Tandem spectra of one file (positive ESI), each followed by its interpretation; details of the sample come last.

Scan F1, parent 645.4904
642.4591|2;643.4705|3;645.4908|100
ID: Ion formula probably C34H70NaO9+. This ion alone may not settle the call. RT 11.0 min.

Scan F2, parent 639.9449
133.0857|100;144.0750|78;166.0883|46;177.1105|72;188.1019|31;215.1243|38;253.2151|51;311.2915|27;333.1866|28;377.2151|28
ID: Small ions: 144.0750 C5H10N3O2+. RT 11.1 min.

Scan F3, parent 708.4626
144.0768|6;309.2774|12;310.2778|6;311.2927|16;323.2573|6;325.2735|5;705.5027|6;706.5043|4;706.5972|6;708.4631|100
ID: Ranked ion formulas (unconfirmed): C39H67NO8P+, score 0.09. RT 11.0 min.

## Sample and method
Source given for the study: Homo sapiens
Acquired on: maXis
This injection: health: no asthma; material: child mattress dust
Data set: Mattress Dust
Keywords: asthma
MassIVE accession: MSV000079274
